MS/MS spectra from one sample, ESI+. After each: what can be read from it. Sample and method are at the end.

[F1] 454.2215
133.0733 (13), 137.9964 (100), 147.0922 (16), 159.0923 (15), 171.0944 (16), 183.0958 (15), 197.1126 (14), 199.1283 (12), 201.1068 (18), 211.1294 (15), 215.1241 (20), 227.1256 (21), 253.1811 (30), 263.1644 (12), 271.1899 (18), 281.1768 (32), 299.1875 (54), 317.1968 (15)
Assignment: No formula scored well. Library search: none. Observed at 24 s.

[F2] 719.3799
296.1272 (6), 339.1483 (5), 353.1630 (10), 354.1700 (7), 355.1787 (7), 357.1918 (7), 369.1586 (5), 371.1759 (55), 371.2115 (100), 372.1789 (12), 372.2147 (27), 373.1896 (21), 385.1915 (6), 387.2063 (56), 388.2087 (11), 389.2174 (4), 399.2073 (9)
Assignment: Candidate ion formulas, none certain: C34H59N2O12S+ 0.22. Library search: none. Observed at 178 s.

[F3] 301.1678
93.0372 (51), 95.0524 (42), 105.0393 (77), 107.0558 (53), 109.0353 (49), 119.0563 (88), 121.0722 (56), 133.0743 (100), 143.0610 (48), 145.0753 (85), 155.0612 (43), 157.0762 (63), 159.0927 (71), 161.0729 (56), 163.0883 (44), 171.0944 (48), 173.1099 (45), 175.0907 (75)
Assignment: Small ions: 157.0762 C10H9N2+, 143.0610 C9H7N2+. No formula scored well. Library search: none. Observed at 97 s.

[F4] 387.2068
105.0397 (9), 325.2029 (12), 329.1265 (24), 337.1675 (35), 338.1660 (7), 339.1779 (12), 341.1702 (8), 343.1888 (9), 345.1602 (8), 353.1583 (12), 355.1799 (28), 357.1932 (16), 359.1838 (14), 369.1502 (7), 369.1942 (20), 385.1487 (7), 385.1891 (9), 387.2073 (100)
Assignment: Losses from the precursor: CH4O to 355.1799, C3H6 to 345.1602. No formula scored well. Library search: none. Observed at 100 s.

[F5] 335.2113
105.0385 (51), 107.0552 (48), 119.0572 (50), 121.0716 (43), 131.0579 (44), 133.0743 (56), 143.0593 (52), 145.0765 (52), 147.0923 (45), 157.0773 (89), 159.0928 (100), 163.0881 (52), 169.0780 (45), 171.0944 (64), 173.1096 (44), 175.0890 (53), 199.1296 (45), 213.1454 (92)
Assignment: Small ions: 145.0765 C9H9N2+. No formula scored well. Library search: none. Observed at 158 s.

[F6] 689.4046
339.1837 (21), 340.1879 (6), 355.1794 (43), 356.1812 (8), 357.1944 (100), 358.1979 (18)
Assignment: Candidate ion formulas, none certain: C34H61N2O10S+ 0.12. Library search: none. Observed at 102 s.

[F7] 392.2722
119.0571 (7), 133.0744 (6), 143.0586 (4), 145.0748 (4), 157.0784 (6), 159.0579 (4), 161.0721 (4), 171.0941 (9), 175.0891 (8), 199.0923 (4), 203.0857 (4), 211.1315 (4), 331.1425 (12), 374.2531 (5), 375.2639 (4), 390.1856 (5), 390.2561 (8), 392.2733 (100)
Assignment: No formula scored well. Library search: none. Observed at 25 s.

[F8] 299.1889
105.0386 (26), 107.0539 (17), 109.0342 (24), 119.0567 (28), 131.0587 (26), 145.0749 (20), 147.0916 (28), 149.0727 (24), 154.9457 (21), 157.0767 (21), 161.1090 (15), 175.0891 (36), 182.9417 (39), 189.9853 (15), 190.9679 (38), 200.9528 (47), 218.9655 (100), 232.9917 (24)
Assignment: Likely inorganic or metal-containing ion. A better scan would help confirm this. Confidence 0.78. Observed at 12 s.

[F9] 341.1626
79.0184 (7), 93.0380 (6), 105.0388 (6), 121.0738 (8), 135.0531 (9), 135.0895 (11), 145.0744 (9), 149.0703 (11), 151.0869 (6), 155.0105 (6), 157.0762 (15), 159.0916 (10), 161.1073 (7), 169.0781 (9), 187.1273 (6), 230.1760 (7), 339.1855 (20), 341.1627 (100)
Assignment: Small ions: 161.1073 C10H13N2+, 157.0762 C10H9N2+, 151.0869 C8H11N2O+, 79.0184 C5H3O+. No formula scored well. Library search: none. Observed at 98 s.

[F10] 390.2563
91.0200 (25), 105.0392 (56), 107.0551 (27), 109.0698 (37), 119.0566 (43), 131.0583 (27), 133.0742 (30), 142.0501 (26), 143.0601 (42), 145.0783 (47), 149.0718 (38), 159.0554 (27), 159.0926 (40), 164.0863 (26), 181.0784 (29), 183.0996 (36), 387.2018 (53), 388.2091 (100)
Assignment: Small ions: 143.0601 C9H7N2+, 142.0501 C6H8NO3+. No formula scored well. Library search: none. Observed at 177 s.

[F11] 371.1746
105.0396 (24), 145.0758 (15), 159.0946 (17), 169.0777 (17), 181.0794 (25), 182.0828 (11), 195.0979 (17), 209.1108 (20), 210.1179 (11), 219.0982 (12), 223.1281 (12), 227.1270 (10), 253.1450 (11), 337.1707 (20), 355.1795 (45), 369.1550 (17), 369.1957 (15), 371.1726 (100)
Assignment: Small ions: 145.0758 C9H9N2+. No formula scored well. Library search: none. Observed at 113 s.

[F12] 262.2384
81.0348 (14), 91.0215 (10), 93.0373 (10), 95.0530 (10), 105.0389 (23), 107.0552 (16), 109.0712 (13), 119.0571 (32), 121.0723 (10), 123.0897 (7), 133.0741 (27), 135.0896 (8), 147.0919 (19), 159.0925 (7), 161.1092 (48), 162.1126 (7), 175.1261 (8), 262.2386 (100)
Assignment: No formula scored well. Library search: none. Observed at 206 s.

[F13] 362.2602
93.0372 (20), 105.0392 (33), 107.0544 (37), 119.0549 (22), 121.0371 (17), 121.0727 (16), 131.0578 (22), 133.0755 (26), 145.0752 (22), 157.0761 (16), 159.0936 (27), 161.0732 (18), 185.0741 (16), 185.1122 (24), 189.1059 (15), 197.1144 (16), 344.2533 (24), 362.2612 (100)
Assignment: Small ions: 157.0761 C10H9N2+, 133.0755 C8H9N2+. No formula scored well. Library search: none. Observed at 36 s.

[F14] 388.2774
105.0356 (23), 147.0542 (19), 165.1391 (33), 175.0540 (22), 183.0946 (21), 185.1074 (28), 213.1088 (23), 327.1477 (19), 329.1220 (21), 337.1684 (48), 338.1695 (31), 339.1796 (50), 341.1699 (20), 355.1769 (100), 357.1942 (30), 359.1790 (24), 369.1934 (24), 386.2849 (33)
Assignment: Small ions: 165.1391 C10H17N2+. No formula scored well. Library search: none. Observed at 127 s.

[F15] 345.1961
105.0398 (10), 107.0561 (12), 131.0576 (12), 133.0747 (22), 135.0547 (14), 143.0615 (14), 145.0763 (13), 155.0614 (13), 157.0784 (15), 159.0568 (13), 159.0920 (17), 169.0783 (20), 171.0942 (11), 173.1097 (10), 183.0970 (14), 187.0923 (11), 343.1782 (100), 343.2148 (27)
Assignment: Small ions: 145.0763 C9H9N2+. No formula scored well. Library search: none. Observed at 208 s.

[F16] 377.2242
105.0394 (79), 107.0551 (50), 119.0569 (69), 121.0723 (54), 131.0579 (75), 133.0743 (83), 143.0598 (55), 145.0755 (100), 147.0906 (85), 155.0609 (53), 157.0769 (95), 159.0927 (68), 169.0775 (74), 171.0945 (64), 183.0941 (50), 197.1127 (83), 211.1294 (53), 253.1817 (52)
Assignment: Small ions: 155.0609 C10H7N2+, 145.0755 C9H9N2+, 143.0598 C9H7N2+. No formula scored well. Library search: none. Observed at 153 s.

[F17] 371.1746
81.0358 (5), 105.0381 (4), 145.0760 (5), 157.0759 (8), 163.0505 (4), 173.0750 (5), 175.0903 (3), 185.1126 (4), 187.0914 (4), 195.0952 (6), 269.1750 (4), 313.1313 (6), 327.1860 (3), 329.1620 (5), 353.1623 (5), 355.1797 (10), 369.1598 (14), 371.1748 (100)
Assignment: Losses from the precursor: H2O to 353.1623. Small ions: 157.0759 C10H9N2+, 145.0760 C9H9N2+. No formula scored well. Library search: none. Observed at 198 s.

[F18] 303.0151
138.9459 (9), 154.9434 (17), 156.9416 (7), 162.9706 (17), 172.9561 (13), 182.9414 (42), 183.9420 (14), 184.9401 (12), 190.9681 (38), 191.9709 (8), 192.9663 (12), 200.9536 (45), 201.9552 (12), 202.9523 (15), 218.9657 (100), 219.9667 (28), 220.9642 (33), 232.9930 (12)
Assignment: Likely inorganic or metal-containing ion. Confidence 0.80. Observed at 12 s.

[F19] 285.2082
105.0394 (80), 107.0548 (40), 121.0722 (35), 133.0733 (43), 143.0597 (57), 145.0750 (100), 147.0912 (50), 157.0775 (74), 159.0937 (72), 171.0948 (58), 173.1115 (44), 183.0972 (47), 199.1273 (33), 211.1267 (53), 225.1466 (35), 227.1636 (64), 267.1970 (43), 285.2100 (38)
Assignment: Losses from the precursor: H2O to 267.1970. No formula scored well. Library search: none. Observed at 50 s.

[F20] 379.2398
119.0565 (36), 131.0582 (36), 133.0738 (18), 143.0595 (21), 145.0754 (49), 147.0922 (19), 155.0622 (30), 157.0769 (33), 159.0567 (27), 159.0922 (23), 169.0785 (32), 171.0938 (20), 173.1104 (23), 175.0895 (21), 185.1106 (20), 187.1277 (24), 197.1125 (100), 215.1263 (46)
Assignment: Small ions: 145.0754 C9H9N2+. No formula scored well. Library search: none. Observed at 126 s.

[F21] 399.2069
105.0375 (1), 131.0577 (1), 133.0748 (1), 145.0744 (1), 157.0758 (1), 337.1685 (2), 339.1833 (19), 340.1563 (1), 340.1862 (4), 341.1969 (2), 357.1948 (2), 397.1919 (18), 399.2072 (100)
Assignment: Losses from the precursor: C2H2O to 357.1948. Small ions: 157.0758 C10H9N2+. No formula scored well. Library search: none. Observed at 187 s.

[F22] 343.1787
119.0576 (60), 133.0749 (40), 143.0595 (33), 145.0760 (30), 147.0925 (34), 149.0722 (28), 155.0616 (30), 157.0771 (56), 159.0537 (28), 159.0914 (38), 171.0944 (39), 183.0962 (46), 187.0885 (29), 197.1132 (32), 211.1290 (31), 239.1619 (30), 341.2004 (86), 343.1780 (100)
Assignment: Small ions: 145.0760 C9H9N2+. No formula scored well. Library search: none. Observed at 210 s.

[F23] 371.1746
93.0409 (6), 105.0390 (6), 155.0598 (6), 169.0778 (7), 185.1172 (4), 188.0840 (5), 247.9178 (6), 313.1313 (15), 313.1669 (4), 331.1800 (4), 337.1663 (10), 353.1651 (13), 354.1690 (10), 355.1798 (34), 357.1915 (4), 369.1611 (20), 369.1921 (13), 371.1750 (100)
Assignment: No formula scored well. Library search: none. Observed at 82 s.

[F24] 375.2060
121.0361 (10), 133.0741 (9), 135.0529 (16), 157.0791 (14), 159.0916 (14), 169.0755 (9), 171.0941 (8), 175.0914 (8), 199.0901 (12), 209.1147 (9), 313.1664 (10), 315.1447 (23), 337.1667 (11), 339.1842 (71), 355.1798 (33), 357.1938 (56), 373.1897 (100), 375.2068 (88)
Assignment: Losses from the precursor: H2O to 357.1938, 2 H2O to 339.1842. No formula scored well. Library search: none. Observed at 65 s.

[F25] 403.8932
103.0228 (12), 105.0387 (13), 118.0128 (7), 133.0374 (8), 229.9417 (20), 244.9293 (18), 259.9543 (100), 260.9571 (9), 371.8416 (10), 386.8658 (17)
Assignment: Likely inorganic or metal-containing ion. Confidence 0.80. Observed at 52 s.

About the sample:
Source: Sarcophyton glaucum
Instrument: maXis
Material: soft coral tissue, dried
Latitude and longitude as deposited: 7.27 N, 134.53 E
Method: C18 reverse phase, ESI positive, maXis
Genotype: clade F
Extract: dichloromethane-methanol (1:1)
Project: Sarcophyton coral samples from Palau
